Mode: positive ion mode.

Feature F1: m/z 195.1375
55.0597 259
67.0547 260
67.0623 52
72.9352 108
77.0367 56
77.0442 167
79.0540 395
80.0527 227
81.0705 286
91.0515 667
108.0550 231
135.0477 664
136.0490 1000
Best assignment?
Ion formula C12H19O2+; adduct and structure open. This scan alone may not settle the call. Some main peaks are unassigned, so the spectrum may be mixed. Elutes at 1315 s.

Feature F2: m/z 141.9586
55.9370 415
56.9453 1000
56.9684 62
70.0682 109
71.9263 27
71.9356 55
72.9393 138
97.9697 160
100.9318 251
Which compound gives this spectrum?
Reads as inorganic or metal-containing ion. Elutes at 1316 s.

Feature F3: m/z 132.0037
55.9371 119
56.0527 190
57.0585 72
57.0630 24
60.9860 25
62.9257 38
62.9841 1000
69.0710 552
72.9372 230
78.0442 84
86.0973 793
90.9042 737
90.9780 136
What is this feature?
Reads as inorganic or metal-containing ion. Elutes at 1317 s.

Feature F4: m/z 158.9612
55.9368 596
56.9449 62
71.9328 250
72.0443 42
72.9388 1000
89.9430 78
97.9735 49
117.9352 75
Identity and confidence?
Reads as inorganic or metal-containing ion. Elutes at 1317 s.

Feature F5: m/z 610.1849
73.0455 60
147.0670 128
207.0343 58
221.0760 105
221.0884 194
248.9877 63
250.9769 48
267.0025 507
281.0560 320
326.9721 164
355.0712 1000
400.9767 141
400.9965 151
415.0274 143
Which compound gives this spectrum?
Reads as siloxane background ion. Elutes at 1318 s.

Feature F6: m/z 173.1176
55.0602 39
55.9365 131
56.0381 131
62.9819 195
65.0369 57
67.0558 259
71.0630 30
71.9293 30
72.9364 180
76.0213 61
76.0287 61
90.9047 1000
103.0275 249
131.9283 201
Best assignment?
Tentative composition C9H17O3+. This scan alone may not settle the call. Some main peaks are unassigned, so the spectrum may be mixed. Elutes at 1318 s.

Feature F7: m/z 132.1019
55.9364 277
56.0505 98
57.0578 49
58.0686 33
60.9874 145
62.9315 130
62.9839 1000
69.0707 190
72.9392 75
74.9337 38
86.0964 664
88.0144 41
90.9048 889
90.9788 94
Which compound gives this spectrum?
Ion formula C6H14NO2+; adduct and structure open. Some main peaks are unassigned, so the spectrum may be mixed. Elutes at 1319 s.

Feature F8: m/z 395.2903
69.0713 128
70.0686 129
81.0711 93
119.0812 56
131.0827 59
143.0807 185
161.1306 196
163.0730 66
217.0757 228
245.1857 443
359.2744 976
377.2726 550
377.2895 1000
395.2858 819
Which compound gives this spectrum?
Tentative composition C22H39N2O4+. This scan alone may not settle the call. Elutes at 1321 s.

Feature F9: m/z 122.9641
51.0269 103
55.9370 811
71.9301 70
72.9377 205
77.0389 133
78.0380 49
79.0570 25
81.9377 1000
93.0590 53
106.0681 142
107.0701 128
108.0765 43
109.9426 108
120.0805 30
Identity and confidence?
Reads as inorganic or metal-containing ion. Elutes at 1321 s.

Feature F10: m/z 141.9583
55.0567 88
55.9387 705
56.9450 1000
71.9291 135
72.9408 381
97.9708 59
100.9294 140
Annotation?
Reads as inorganic or metal-containing ion. Elutes at 1322 s.

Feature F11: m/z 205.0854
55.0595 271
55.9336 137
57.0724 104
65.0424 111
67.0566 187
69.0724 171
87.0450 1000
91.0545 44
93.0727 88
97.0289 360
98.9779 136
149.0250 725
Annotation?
Ion formula C12H13O3+; adduct and structure open. This scan alone may not settle the call. Some main peaks are unassigned, so the spectrum may be mixed. Elutes at 1323 s.

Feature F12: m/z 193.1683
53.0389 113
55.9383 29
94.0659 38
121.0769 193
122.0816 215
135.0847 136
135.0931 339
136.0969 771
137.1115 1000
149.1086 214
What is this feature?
Tentative composition C12H21N2+. This spectrum alone may not be enough to confirm it. Some main peaks are unassigned, so the spectrum may be mixed. Elutes at 1324 s.

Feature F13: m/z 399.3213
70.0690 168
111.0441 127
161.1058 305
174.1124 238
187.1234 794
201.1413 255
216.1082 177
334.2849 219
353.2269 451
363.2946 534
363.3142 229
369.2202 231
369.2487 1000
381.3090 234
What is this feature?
Ion formula C22H43N2O4+; adduct and structure open. This scan alone may not settle the call. Elutes at 1325 s.

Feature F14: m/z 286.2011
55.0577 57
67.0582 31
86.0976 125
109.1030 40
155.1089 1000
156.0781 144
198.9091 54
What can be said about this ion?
Tentative composition C15H28NO4+. Some main peaks are unassigned, so the spectrum may be mixed. Elutes at 1326 s.

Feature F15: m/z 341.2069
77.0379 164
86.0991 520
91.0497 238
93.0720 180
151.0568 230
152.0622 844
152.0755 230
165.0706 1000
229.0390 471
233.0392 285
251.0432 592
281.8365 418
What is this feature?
Tentative composition C17H29N2O5+. This scan alone may not settle the call. Elutes at 1327 s.

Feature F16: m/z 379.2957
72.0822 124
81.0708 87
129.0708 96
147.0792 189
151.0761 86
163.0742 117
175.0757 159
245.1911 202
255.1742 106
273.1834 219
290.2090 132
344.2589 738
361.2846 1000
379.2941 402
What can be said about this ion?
Ion C22H39N2O3+, likely [M+H]+ of C22H38N2O3; structure open. Elutes at 1327 s.
Fragment ions: 81.0708: C6H9+ | 129.0708: C10H9+ | 151.0761: C9H11O2+ | 175.0757: C11H11O2+ | 245.1911: C17H25O+ loss of C5H14N2O2 | 344.2589: C22H34NO2+ loss of H2O + NH3 | 361.2846: C22H37N2O2+ loss of H2O | 379.2941: C22H39N2O3+ precursor

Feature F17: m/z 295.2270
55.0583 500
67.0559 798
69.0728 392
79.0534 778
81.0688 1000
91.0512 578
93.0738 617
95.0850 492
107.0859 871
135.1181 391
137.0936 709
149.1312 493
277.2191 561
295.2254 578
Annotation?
Ion formula C18H31O3+; adduct and structure open. This scan alone may not settle the call. Elutes at 1332 s.

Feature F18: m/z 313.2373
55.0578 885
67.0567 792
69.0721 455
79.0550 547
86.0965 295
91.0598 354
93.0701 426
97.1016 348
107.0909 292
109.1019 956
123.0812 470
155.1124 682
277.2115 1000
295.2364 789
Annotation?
Fragments with one fitting formula: 123.0812 C8H11O+, 109.1019 C8H13+, 97.1016 C7H13+, 93.0701 C7H9+, 86.0965 C5H12N+, 79.0550 C6H7+. Elutes at 1334 s.

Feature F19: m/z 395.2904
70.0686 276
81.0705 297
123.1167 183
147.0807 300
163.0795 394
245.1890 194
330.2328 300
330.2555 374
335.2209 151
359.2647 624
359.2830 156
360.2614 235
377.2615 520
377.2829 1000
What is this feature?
Tentative composition C22H39N2O4+. This scan alone may not settle the call. Elutes at 1338 s.

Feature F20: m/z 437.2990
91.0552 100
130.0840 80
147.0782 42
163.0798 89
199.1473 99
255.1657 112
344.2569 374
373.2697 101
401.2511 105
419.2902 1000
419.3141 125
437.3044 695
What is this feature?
Precursor loses H2O to 419.2902. Fragments with one fitting formula: 91.0552 C7H7+. Elutes at 1340 s.

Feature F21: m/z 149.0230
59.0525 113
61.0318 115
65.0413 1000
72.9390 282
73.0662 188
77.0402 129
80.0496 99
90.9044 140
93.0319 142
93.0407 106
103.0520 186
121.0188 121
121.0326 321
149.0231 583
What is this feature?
Ion formula C8H5O3+; adduct and structure open. Some main peaks are unassigned, so the spectrum may be mixed. Elutes at 1347 s.

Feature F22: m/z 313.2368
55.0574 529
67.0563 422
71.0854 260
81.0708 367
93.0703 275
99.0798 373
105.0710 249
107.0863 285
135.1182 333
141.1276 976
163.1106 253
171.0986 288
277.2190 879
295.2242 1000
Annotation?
Ion C18H33O4+, likely [M+H]+ of C18H32O4; structure open. Elutes at 1347 s.

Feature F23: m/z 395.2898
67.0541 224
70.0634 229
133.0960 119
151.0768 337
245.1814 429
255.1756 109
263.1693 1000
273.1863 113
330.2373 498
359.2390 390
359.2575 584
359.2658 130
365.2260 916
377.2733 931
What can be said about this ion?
Fragments with one fitting formula: 67.0541 C5H7+. Elutes at 1347 s.

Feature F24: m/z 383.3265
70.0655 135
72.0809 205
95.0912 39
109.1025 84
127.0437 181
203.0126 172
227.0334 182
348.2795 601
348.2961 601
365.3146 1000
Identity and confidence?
Tentative composition C22H43N2O3+. Elutes at 1352 s.

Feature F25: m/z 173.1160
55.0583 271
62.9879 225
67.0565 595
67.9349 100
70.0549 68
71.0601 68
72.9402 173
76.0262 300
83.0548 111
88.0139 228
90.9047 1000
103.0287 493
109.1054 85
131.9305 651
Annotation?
Tentative composition C9H17O3+. This scan alone may not settle the call. Some main peaks are unassigned, so the spectrum may be mixed. Elutes at 1354 s.

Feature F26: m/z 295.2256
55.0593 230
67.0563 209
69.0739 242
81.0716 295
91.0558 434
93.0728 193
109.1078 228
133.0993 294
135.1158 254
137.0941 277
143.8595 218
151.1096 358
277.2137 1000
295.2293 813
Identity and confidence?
Tentative composition C18H31O3+. This scan alone may not settle the call. Some main peaks are unassigned, so the spectrum may be mixed. Elutes at 1354 s.

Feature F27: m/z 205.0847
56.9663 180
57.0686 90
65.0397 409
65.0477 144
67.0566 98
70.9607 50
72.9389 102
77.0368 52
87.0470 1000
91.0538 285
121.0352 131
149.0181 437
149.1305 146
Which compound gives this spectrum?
Tentative composition C12H13O3+. This scan alone may not settle the call. Some main peaks are unassigned, so the spectrum may be mixed. Elutes at 1355 s.

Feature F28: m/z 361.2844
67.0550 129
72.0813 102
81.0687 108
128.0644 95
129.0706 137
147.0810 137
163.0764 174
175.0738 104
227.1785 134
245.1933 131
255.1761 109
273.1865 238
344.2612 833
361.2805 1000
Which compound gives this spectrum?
Candidate ion formulas, none certain: C22H37N2O2+ (score 0.94, explains 58%). The first would be C22H36N2O2 as [M+H]+. If C22H37N2O2+: main product ions: 344.2612 C22H34NO2+, 273.1865 C18H25O2+, 227.1785 C17H23+, 163.0764 C10H11O2+, 147.0810 C10H11O+, 129.0706 C10H9+, 72.0813 C4H10N+, 67.0550 C5H7+. Elutes at 1356 s.

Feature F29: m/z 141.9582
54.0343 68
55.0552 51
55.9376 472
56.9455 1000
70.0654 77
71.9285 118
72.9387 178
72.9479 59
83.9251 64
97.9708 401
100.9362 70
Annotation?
Reads as inorganic or metal-containing ion. Elutes at 1359 s.

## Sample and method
Source given for the study: vinegar
Acquired on: Agilent 5977B,  TripleTOF5600
Material: commercial vinegar
Project: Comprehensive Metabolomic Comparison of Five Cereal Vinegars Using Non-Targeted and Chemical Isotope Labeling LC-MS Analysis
Tags: GC-MS, LC-MS
